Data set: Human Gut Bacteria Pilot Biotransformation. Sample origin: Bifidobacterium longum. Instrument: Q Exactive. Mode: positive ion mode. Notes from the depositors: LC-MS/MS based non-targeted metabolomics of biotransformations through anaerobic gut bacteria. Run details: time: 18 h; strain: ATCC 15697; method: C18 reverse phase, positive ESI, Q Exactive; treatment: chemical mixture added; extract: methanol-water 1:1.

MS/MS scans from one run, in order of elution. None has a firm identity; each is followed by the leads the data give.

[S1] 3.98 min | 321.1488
faint (≤ 10 %): 70.066, 129.066 [C5H9N2O2+], 141.066 [C6H9N2O2+] | moderate (10–30 %): 225.124 [C11H17N2O3+] | intense (> 30 %): 79.022 [C2H7OS+], 84.045 [C4H6NO+], 86.097 [C5H12N+], 132.102 [C6H14NO2+], 197.129 [C10H17N2O2+], 243.135 [C11H19N2O4+]
Best ion formula, uncertain: C13H25N2O5S+. Likely class: Carboxylic acids and derivatives. (p = 0.82)

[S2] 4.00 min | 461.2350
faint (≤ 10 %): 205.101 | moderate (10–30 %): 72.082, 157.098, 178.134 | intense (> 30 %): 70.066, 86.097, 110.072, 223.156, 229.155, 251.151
Low-mass fragments fit 157.098 C7H13N2O2+, 110.072 C5H8N3+, 86.097 C5H12N+.

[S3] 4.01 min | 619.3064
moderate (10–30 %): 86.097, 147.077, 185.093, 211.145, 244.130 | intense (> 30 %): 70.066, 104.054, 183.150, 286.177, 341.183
Low-mass fragments fit 147.077 C5H11N2O3+, 86.097 C5H12N+.

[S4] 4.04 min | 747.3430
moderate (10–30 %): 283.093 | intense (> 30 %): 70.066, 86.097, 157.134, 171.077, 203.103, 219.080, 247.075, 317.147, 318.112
Low-mass fragments fit 171.077 C7H11N2O3+, 157.134 C8H17N2O+, 86.097 C5H12N+.

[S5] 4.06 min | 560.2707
faint (≤ 10 %): 148.061, 217.135 [C13H17N2O+], 316.167 [C17H22N3O3+], 392.182 [C19H26N3O6+] | moderate (10–30 %): 86.097 [C5H12N+] | intense (> 30 %): 70.066 [C4H8N+], 120.081 [C8H10N+], 141.103 [C7H13N2O+], 169.098 [C8H13N2O2+], 245.114 [C10H17N2O5+]
Likely CC(N)C(=O)N1CCCC1C(=O)NC(Cc1ccccc1)C(=O)N1CCCC1C(=O)NC(CCC(=O)O)C(=O)O or a close isomer (C27H37N5O8, [M+H]+). Likely class: Polypeptides. (p = 0.77).
Possible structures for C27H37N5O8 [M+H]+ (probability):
  CC(N)C(=O)N1CCCC1C(=O)NC(Cc1ccccc1)C(=O)N1CCCC1C(=O)NC(CCC(=O)O)C(=O)O (0.77)
  other (0.23)

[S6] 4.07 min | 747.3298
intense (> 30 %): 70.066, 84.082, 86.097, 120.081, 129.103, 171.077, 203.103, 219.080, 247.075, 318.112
Low-mass fragments fit 171.077 C7H11N2O3+, 129.103 C6H13N2O+, 120.081 C8H10N+, 86.097 C5H12N+, 84.082 C5H10N+.

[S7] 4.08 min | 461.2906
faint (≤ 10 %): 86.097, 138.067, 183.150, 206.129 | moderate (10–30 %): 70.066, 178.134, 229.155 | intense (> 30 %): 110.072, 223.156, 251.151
Low-mass fragments fit 138.067 C6H8N3O+, 110.072 C5H8N3+, 86.097 C5H12N+.

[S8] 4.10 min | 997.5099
moderate (10–30 %): 181.097 [C9H13N2O2+], 266.125 | intense (> 30 %): 70.066 [C4H8N+], 110.072 [C5H8N3+], 155.093 [C6H11N4O+], 191.082 [C10H11N2O2+], 217.119 [C9H17N2O4+], 314.172 [C14H24N3O5+], 346.152, 363.178
Best ion formula, uncertain: C46H69N12O13+. (p = 0.76)
